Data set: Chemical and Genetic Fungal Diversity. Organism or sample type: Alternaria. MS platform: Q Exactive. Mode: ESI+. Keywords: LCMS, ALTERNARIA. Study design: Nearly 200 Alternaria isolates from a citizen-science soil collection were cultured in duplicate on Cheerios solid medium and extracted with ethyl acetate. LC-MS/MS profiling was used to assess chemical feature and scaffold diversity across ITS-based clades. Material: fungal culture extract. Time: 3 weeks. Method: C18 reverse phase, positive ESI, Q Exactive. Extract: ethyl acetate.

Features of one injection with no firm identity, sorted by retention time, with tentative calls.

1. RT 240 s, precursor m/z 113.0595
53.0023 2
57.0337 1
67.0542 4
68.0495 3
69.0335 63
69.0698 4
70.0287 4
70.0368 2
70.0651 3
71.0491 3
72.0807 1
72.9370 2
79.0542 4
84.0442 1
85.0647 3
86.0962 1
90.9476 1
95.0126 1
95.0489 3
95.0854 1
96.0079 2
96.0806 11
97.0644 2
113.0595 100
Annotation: Tentatively (Hydroxyethyl)methacrylate, C=C(C)C(=O)OCCO (C6H10O3, [M+H-H2O]+).
Structure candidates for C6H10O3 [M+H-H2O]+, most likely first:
  (Hydroxyethyl)methacrylate, C=C(C)C(=O)OCCO, p=67%
  something else, p=33%
Peaks:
  67.0542 C5H7+
  69.0335 C4H5O+
  69.0698 C5H9+
  71.0491 C4H7O+
  85.0647 C5H9O+
  95.0489 C6H7O+
  113.0595 C6H9O2+ precursor

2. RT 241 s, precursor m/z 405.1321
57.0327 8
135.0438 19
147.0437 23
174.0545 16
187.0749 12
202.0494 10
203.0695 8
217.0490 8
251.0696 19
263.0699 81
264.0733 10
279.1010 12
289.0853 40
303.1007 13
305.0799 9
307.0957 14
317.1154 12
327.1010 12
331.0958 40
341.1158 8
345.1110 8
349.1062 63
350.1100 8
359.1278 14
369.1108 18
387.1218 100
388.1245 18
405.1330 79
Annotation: C24H21O6+; most likely C24H20O6 as [M+H]+. No structure assigned.
Peaks:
  57.0327 C3H5O+
  135.0438 C8H7O2+
  147.0437 C9H7O2+
  187.0749 C12H11O2+
  203.0695 C12H11O3+
  217.0490 C12H9O4+
  251.0696 C16H11O3+
  263.0699 C17H11O3+
  279.1010 C18H15O3+
  289.0853 C19H13O3+
  303.1007 C20H15O3+
  305.0799 C19H13O4+
  307.0957 C19H15O4+
  327.1010 C22H15O3+
  331.0958 C21H15O4+
  341.1158 C23H17O3+
  345.1110 C22H17O4+
  349.1062 C21H17O5+
  359.1278 C23H19O4+
  369.1108 C24H17O4+
  387.1218 C24H19O5+
  405.1330 C24H21O6+ precursor

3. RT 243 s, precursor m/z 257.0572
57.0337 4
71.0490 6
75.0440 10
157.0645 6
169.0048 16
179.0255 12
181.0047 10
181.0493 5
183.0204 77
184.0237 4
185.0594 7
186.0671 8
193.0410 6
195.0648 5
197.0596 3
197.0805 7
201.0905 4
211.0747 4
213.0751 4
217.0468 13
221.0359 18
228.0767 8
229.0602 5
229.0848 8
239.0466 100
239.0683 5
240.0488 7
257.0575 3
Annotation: C12H14ClO4+; most likely C12H13ClO4 as [M+H]+. No structure assigned.
Peaks:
  57.0337 C3H5O+
  71.0490 C4H7O+
  75.0440 C3H7O2+
  157.0645 C11H9O+
  169.0048 C8H6ClO2+
  179.0255 C10H8ClO+
  181.0047 C9H6ClO2+
  181.0493 C9H9O4+
  183.0204 C9H8ClO2+
  185.0594 C12H9O2+
  193.0410 C11H10ClO+
  195.0648 C10H11O4+
  197.0805 C10H13O4+
  221.0359 C12H10ClO2+
  239.0466 C12H12ClO3+
  257.0575 C12H14ClO4+ precursor
